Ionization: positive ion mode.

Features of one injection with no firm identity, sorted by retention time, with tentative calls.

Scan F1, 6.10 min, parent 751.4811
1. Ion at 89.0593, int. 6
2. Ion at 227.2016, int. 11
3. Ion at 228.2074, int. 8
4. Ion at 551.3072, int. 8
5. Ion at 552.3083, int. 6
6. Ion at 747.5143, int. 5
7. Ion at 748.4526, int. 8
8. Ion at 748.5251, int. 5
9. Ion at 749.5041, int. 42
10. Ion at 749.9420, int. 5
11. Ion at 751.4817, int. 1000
Best ion formula, uncertain: C36H72NaO14+. This scan alone may not settle the call.

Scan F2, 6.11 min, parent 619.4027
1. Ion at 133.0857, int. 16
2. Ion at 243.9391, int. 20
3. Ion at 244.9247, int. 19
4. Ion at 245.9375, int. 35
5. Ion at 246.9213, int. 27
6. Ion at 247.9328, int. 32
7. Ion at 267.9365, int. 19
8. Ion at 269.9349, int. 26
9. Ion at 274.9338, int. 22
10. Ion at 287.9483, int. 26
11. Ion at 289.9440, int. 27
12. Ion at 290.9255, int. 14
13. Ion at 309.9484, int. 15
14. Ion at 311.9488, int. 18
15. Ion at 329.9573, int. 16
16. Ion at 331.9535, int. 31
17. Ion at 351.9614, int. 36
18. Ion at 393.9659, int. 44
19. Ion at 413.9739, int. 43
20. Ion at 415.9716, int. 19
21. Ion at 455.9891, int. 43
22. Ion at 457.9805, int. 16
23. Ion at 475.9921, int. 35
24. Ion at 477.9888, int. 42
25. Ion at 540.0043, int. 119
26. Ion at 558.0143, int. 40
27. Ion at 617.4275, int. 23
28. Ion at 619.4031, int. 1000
Best ion formula, uncertain: C30H60NaO11+. This scan alone may not settle the call.

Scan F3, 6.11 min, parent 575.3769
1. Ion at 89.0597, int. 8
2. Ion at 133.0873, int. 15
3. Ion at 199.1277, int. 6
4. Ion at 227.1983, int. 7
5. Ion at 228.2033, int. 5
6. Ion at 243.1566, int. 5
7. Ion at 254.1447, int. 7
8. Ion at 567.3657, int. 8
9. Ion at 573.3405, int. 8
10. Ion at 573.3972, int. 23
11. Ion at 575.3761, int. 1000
Best ion formula, uncertain: C28H56NaO10+. This scan alone may not settle the call.

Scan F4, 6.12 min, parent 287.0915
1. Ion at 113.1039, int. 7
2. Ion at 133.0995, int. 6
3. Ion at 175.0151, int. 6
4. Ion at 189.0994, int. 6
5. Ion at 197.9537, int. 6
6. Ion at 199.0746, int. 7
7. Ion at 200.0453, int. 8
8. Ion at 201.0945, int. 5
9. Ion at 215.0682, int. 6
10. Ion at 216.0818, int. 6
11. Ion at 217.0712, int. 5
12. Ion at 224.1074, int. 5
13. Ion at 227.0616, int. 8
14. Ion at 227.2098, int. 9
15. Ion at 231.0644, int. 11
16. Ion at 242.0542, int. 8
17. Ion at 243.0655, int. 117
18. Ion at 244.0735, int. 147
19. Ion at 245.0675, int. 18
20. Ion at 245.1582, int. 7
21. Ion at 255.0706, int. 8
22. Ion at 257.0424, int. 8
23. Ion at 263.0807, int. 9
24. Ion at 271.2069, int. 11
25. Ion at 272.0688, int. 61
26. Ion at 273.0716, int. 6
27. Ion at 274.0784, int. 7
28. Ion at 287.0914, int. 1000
Tentatively Lichexanthone, COc1cc(C)c2c(=O)c3c(O)cc(OC)cc3oc2c1 or a related isomer (C16H14O5, [M+H]+). This scan alone may not settle the call. (p = 0.52).
Chance of each structure for C16H14O5 [M+H]+: Lichexanthone, COc1cc(C)c2c(=O)c3c(O)cc(OC)cc3oc2c1 (32%); 1,6-dihydroxy-3-methoxy-4,8-dimethylxanthen-9-one, COc1cc(O)c2c(=O)c3c(C)cc(O)cc3oc2c1C (20%); 5,10-dihydroxy-8-methoxy-2,7-dimethylbenzo[h]chromen-4-one, COc1cc(O)c2c(cc(O)c3c(=O)cc(C)oc32)c1C (3%); 1-hydroxy-6,8-dimethoxy-3-methylxanthone, COc1cc(OC)c2c(=O)c3c(O)cc(C)cc3oc2c1 (3%); not listed (42%)
Fragment ions: 287.0914 = C16H15O5+ precursor; 272.0688 = C15H12O5+•; 244.0735 = C14H12O4+•; 243.0655 = C14H11O4+ (C2H4O lost); 231.0644 = C13H11O4+ (C3H4O lost); 199.0746 = C13H11O2+ (C3H4O3 lost)

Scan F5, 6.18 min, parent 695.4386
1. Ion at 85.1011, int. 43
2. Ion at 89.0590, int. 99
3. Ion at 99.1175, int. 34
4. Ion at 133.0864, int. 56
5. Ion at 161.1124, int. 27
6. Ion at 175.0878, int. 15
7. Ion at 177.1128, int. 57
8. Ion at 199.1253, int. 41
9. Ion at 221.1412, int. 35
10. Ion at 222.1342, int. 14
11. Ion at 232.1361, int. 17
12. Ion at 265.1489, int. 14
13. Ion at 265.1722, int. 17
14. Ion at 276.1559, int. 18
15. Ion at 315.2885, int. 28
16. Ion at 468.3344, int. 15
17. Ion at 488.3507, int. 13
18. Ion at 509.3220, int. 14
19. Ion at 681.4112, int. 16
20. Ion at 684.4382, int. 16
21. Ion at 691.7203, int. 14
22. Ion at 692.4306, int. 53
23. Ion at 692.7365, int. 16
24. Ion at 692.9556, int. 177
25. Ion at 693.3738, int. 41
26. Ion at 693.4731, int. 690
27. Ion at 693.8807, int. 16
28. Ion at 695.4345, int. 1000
Small ions: 133.0864 C6H13O3+, 89.0590 C4H9O2+, 85.1011 C6H13+. Formula: undetermined. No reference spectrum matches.

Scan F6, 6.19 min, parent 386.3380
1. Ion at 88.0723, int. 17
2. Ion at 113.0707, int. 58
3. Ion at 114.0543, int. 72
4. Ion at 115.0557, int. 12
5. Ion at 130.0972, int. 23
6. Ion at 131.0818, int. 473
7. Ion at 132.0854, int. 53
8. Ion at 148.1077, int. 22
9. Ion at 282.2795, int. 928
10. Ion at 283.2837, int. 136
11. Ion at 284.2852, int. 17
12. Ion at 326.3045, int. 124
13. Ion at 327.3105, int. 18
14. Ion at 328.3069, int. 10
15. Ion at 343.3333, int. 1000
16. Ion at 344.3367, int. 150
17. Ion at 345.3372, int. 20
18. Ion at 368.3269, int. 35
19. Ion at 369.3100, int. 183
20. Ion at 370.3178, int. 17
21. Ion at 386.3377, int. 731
Likely formula C21H43N3O3 ([M+H]+, ion C21H44N3O3+). (p = 0.98).
Chance of each structure for C21H43N3O3 [M+H]+: CCCCCCCCCCCCCCCC(=O)NCCN(CCO)C(N)=O (in silico) (21%); not listed (79%)
Fragment ions: 386.3377 = C21H44N3O3+ precursor; 369.3100 = C21H41N2O3+ (NH3 lost); 326.3045 = C20H40NO2+ (CH4N2O lost); 282.2795 = C18H36NO+; 131.0818 = C5H11N2O2+; 114.0543 = C5H8NO2+; 113.0707 = C5H9N2O+

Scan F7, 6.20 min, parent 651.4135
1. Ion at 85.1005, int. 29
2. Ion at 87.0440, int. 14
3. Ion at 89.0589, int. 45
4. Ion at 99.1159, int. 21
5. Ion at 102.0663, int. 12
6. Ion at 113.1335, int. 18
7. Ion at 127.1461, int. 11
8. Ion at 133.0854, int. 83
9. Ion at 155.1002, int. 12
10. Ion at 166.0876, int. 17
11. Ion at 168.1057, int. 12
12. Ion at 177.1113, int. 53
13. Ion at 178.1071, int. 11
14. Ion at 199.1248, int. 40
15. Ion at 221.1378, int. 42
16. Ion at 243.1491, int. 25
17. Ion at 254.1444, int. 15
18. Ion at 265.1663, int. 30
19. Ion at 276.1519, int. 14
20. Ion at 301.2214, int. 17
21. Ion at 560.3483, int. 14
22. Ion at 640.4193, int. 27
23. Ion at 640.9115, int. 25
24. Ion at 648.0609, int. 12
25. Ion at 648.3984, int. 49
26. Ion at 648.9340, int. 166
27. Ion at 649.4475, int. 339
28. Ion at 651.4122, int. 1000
Small ions: 99.1159 C7H15+, 89.0589 C4H9O2+, 85.1005 C6H13+. Formula: undetermined. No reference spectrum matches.

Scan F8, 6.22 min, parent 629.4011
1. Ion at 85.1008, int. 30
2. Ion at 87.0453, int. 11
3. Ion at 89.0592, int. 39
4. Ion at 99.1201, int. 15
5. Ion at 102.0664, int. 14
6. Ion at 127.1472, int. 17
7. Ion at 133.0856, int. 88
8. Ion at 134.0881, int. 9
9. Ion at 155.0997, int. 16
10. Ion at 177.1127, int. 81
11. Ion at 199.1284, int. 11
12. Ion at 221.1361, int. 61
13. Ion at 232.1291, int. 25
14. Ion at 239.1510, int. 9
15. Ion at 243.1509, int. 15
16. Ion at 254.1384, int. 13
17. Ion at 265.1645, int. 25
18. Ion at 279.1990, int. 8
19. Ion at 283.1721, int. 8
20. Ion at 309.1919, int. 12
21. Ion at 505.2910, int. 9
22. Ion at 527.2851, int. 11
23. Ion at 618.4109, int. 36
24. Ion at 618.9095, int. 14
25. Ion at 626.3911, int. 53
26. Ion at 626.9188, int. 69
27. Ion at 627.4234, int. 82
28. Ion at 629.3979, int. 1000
Small ions: 133.0856 C6H13O3+, 127.1472 C9H19+, 89.0592 C4H9O2+, 85.1008 C6H13+. Possible markers: 133.0856 (polyethylene glycol unit), 89.0592 (polyethylene glycol unit). Formula: undetermined. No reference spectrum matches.

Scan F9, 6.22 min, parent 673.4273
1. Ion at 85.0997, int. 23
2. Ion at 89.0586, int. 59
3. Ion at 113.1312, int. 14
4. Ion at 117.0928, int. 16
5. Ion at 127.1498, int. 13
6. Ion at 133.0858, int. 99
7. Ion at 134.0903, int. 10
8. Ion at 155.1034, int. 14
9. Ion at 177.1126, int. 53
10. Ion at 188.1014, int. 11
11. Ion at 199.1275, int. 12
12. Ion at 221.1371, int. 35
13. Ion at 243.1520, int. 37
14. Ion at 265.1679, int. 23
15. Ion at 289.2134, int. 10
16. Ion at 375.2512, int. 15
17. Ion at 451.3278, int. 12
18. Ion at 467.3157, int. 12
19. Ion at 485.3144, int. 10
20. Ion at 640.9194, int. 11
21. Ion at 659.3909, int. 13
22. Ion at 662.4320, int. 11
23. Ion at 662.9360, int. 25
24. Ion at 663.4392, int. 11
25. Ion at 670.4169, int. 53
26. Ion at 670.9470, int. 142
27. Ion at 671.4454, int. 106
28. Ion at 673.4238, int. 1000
Small ions: 133.0858 C6H13O3+. Possible markers: 133.0858 (polyethylene glycol unit). Formula: undetermined. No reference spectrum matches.

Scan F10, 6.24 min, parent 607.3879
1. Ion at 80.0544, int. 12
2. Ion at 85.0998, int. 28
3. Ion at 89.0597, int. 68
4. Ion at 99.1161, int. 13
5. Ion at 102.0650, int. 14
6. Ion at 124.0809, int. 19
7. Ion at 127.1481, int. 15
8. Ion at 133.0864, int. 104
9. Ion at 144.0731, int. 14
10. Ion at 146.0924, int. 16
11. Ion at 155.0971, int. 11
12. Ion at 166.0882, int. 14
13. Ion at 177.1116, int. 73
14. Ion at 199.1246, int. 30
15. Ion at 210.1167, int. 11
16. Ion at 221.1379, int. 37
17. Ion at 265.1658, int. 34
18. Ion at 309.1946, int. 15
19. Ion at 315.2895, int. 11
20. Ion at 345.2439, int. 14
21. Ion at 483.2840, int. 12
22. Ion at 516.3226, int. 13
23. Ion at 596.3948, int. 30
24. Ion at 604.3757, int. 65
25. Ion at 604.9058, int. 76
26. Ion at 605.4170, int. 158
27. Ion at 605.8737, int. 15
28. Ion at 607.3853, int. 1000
Small ions: 146.0924 C5H12N3O2+, 133.0864 C6H13O3+, 127.1481 C9H19+, 99.1161 C7H15+, 89.0597 C4H9O2+. Possible markers: 133.0864 (polyethylene glycol unit), 89.0597 (polyethylene glycol unit). Formula: undetermined. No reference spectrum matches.

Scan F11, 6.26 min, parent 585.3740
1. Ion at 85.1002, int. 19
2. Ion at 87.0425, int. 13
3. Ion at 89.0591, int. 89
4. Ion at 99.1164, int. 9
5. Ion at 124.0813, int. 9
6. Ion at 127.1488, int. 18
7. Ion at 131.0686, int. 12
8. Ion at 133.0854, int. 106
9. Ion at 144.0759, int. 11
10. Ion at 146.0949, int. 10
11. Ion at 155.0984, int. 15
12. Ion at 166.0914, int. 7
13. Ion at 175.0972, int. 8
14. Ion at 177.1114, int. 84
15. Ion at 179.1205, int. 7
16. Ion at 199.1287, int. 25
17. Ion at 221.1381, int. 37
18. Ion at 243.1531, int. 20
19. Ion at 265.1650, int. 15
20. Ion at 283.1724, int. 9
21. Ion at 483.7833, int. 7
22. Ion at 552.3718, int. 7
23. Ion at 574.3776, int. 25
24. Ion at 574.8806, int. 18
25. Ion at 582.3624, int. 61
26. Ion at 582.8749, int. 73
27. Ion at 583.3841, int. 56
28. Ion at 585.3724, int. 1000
Best ion formula, uncertain: C33H54NaO7+. This scan alone may not settle the call. (p = 0.69).
Fragment ions: 585.3724 = C33H54NaO7+ precursor; 265.1650 = C12H25O6+; 175.0972 = C8H15O4+; 127.1488 = C9H19+; 99.1164 = C7H15+; 85.1002 = C6H13+

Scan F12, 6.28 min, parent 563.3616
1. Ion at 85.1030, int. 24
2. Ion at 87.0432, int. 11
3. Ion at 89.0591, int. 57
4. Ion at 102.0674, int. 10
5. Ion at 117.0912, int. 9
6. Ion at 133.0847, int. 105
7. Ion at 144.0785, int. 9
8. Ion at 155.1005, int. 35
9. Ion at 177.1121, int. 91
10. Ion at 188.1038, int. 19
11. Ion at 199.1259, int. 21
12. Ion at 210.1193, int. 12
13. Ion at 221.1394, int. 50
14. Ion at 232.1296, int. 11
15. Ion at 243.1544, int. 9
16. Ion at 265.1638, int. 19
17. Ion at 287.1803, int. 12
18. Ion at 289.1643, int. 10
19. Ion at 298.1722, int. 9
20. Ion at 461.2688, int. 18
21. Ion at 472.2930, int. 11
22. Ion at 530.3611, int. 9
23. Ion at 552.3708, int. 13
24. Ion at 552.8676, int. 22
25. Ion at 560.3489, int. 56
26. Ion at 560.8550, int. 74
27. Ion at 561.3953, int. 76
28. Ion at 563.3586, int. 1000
Small ions: 117.0912 C6H13O2+, 89.0591 C4H9O2+, 87.0432 C4H7O2+. Possible markers: 89.0591 (polyethylene glycol unit). Formula: undetermined. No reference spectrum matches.

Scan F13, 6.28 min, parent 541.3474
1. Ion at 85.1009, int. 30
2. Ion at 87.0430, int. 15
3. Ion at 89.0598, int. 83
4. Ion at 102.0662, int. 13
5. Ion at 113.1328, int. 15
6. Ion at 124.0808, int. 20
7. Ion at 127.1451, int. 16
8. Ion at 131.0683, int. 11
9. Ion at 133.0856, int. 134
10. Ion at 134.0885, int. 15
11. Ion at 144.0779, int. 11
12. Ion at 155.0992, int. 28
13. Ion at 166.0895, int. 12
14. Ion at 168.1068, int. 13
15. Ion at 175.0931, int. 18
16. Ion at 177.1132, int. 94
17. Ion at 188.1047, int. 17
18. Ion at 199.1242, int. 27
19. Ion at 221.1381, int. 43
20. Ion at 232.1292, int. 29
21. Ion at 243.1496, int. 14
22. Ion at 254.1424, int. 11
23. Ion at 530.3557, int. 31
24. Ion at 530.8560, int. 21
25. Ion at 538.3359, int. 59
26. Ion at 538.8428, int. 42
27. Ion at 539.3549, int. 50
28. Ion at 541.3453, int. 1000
Small ions: 133.0856 C6H13O3+, 113.1328 C8H17+, 102.0662 C3H8N3O+, 89.0598 C4H9O2+, 85.1009 C6H13+. Possible markers: 133.0856 (polyethylene glycol unit), 89.0598 (polyethylene glycol unit). Formula: undetermined. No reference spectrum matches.

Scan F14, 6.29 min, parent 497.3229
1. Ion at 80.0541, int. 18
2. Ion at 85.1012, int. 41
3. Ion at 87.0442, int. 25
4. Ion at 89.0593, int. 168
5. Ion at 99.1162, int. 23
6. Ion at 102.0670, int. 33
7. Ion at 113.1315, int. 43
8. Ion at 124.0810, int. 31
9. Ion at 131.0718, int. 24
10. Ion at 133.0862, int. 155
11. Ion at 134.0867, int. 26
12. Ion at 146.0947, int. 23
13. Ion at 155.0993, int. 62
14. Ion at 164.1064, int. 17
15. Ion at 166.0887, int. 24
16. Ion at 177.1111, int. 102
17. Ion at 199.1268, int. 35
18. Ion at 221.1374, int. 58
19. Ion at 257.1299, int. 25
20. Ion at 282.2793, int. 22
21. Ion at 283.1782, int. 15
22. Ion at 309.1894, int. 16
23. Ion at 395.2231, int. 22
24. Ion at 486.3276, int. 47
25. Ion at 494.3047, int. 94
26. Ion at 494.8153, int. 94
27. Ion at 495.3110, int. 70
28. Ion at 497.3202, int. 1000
Small ions: 133.0862 C6H13O3+, 99.1162 C7H15+, 89.0593 C4H9O2+, 87.0442 C4H7O2+, 85.1012 C6H13+. Possible markers: 133.0862 (polyethylene glycol unit), 89.0593 (polyethylene glycol unit). Formula: undetermined. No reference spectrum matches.

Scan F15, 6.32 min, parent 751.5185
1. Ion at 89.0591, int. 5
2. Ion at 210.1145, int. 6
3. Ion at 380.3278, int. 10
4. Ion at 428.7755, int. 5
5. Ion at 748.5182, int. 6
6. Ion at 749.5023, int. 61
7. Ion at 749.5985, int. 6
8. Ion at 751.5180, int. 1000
Best ion formula, uncertain: C43H77O6P2+. This scan alone may not settle the call.
